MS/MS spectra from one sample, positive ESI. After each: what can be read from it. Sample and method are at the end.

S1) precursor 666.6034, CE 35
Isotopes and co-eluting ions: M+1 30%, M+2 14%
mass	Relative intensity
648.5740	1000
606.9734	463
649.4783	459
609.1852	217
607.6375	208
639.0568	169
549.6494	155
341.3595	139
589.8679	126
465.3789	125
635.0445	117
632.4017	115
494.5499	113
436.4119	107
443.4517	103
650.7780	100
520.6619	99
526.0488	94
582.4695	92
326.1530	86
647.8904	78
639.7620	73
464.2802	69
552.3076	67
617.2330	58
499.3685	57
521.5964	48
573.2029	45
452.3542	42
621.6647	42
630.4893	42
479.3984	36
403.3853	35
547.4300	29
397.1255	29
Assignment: Ion formula probably C41H80NO5+. A better scan would help confirm this. Much of the strong signal is not assigned to this ion. Retention 6211 s.

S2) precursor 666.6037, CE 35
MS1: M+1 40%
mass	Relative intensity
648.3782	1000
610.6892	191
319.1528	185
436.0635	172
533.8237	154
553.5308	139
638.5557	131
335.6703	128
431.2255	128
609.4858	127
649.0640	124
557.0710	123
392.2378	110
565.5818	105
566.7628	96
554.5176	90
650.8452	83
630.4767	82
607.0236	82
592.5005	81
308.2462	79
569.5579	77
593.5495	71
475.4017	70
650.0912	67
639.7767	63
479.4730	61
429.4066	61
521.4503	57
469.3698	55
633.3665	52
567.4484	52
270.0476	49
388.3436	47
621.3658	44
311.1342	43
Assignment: Ion formula probably C41H80NO5+. A better scan would help confirm this. Much of the strong signal is not assigned to this ion. Retention 6203 s.

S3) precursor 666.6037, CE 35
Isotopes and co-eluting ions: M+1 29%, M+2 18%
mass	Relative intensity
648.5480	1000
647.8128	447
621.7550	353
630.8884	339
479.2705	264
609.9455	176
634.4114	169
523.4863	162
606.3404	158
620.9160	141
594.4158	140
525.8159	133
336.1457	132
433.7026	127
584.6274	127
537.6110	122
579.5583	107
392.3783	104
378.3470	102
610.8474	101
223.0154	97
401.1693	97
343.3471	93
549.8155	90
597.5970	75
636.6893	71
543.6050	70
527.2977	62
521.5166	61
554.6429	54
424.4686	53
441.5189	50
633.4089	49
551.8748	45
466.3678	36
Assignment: Likely inorganic or metal-containing ion. Estimated probability 0.65. Retention 6205 s.

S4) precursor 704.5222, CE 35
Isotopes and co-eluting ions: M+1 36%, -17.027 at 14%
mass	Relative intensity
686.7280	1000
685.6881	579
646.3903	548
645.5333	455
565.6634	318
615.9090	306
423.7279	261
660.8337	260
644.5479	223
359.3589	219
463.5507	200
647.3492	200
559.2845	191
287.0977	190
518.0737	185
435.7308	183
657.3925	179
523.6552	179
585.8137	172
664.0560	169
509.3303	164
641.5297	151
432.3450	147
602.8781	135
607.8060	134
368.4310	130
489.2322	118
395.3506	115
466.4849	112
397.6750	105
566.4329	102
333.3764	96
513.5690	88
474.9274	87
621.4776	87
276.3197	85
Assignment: Ion formula probably C38H75NO8P+. Much of the strong signal is not assigned to this ion. Retention 6234 s.

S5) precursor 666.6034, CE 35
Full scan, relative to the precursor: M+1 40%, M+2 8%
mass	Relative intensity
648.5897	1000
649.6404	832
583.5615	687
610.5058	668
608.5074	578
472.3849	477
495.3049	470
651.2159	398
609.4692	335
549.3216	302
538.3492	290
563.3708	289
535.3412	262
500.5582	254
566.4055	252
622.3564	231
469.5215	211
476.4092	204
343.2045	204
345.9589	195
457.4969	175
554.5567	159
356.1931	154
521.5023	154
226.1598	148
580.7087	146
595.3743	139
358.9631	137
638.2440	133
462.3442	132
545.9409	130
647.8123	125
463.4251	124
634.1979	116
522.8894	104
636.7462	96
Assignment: Ion formula probably C41H80NO5+. Much of the strong signal is not assigned to this ion. Retention 6207 s.

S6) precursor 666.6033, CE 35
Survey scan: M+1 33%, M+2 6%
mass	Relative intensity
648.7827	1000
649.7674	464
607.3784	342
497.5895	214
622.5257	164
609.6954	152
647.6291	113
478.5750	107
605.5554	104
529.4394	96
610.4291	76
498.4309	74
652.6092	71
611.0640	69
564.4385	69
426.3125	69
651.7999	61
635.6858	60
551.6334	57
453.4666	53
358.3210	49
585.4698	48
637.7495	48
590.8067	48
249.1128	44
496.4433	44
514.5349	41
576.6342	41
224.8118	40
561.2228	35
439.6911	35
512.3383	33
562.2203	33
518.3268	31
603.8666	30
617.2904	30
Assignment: Ion formula probably C41H80NO5+. A better scan would help confirm this. Much of the strong signal is not assigned to this ion. Retention 6213 s.

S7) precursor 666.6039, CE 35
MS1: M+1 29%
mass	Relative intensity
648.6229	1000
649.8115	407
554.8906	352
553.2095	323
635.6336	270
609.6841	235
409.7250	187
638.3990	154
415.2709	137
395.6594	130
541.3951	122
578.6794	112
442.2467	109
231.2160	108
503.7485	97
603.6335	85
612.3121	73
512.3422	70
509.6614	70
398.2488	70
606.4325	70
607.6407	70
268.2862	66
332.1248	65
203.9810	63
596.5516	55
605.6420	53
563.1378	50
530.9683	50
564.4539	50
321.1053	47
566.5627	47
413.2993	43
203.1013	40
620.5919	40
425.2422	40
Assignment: Ion formula probably C41H80NO5+. A better scan would help confirm this. Much of the strong signal is not assigned to this ion. Retention 6209 s.

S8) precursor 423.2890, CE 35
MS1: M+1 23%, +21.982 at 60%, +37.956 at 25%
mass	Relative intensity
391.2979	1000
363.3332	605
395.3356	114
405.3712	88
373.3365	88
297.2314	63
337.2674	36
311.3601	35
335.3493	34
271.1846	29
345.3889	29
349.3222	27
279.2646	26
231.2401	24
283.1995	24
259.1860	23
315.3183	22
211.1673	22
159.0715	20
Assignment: Ion formula probably C28H39O3+. Retention 6258 s.

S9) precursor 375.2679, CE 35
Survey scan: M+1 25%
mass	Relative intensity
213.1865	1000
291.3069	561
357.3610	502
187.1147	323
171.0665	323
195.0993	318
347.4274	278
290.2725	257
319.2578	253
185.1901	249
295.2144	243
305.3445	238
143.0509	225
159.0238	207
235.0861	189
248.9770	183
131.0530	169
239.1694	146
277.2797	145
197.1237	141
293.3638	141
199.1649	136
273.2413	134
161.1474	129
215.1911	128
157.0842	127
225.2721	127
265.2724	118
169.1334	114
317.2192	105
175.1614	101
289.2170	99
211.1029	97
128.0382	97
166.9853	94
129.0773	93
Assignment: Fragments with one fitting formula: 171.0665 C9H7N4+. No confident formula. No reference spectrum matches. Retention 6249 s.

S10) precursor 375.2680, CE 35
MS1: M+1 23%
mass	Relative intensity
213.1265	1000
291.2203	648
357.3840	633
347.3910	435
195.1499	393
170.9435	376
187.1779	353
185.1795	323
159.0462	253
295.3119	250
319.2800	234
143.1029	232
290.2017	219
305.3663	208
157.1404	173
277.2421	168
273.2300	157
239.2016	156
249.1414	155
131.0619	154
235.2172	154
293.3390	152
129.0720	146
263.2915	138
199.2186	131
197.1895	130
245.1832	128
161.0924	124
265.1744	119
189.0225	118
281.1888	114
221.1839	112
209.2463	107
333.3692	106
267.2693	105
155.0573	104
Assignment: Mass differences fit SO3 to 295.3119. Fragments with one fitting formula: 161.0924 C6H13N2O3+. No confident formula. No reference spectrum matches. Retention 6238 s.

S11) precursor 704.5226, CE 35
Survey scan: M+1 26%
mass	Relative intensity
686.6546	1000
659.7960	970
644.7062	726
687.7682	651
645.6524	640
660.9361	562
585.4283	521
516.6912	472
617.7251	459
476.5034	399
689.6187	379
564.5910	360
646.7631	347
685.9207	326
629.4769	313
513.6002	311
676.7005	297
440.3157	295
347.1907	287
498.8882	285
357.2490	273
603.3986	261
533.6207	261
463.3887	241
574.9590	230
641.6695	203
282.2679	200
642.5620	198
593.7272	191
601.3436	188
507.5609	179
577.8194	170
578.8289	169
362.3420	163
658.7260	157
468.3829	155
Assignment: Ion formula probably C38H75NO8P+. Much of the strong signal is not assigned to this ion. Retention 6215 s.

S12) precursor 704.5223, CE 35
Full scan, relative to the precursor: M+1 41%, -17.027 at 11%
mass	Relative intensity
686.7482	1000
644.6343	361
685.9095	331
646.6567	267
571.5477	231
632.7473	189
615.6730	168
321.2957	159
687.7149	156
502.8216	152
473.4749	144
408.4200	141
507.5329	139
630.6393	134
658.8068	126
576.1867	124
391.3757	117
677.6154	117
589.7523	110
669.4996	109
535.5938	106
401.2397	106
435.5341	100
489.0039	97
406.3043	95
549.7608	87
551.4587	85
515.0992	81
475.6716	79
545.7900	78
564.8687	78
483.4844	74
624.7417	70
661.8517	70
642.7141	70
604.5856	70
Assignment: Ion formula probably C38H75NO8P+. Much of the strong signal is not assigned to this ion. Retention 6225 s.

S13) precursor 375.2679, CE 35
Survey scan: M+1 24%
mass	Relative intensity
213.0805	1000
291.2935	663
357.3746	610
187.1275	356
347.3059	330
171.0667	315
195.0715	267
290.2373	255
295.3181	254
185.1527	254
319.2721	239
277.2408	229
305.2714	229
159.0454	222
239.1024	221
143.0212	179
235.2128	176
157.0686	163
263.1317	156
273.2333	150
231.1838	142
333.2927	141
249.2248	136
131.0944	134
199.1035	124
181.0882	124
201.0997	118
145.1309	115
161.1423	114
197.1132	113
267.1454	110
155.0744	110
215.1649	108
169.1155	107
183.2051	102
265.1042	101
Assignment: Fragments with one fitting formula: 171.0667 C9H7N4+. No confident formula. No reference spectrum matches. Retention 6236 s.

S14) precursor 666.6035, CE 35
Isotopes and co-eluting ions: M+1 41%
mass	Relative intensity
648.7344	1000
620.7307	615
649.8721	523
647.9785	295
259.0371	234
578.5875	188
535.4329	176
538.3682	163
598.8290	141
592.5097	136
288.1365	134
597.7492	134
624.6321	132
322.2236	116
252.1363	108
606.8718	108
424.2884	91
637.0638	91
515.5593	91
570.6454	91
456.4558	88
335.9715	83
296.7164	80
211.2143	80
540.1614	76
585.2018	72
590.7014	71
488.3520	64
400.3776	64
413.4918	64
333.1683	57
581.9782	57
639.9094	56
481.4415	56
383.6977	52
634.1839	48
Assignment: Ion formula probably C41H80NO5+. A better scan would help confirm this. Much of the strong signal is not assigned to this ion. Retention 6201 s.

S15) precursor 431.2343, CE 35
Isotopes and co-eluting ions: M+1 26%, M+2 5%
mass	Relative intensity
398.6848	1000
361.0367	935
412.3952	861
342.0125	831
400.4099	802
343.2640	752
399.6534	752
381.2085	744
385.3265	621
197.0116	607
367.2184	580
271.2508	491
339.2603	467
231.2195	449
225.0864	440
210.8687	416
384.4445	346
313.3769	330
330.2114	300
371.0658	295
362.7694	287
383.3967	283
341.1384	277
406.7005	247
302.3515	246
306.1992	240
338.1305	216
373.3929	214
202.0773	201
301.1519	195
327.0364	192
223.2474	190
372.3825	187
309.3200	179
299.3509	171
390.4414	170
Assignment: Mass differences fit CH2O2 + H2O to 367.2184. No confident formula. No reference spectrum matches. Retention 6243 s.

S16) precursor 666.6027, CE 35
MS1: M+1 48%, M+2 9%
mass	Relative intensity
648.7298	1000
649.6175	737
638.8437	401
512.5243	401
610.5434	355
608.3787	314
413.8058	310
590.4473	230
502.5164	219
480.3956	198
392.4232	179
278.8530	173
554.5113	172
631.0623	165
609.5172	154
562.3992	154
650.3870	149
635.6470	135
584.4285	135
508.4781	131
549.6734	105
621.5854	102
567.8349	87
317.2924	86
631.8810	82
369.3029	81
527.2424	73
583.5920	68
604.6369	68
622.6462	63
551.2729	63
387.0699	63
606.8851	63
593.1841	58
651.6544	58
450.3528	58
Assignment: Ion formula probably C41H80NO5+. A better scan would help confirm this. Much of the strong signal is not assigned to this ion. Retention 6199 s.

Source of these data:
Listed for the study as a whole: Petroselinum crispum, blank sample
Mass spectrometer: LTQ-FT (Thermo Fisher Scientific)
Sample metadata: organism: Petroselinum crispum; treatment: cultivation shelf grown, 34S labeled; tissue: root; cultivar: Paramount
Study: LC-MS analysis of parsley
Repository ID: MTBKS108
